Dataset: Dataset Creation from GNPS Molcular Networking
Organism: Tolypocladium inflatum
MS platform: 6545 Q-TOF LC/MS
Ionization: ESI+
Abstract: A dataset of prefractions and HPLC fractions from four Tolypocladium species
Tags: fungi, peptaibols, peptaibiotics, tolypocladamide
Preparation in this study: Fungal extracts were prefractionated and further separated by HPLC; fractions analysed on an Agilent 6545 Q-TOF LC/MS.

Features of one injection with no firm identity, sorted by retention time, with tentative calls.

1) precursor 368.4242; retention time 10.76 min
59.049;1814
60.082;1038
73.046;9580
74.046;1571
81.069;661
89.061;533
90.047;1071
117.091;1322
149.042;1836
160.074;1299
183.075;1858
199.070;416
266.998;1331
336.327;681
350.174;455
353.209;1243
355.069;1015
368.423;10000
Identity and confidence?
Composition C25H54N+; not identified further. This scan alone may not settle the call. Much of the strong signal is not assigned to this ion.

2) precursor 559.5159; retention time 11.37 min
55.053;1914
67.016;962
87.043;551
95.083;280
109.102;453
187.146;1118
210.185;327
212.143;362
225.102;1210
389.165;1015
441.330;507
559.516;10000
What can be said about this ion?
[M+Na]+ of C34H68N2O2; a weak lead is N-[2-(hexadecanoylamino)ethyl]hexadecanamide, CCCCCCCCCCCCCCCC(=O)NCCNC(=O)CCCCCCCCCCCCCCC or something close to it. Class: Fatty Acyls. This ion alone may not settle the call.
Fragment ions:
559.516 precursor
210.185 C13H24NO+
109.102 C8H13+
87.043 C4H7O2+
67.016 C2H4NaO+
55.053 C4H7+

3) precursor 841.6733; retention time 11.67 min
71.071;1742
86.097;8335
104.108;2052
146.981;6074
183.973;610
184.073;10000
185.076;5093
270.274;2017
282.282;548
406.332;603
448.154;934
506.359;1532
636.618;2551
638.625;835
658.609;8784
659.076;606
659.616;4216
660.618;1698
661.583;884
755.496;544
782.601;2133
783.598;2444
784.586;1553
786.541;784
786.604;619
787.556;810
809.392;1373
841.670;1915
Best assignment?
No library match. Formula: undetermined. Precursor loses C3H9N to 782.601. Small ions: 86.097 C5H12N+.
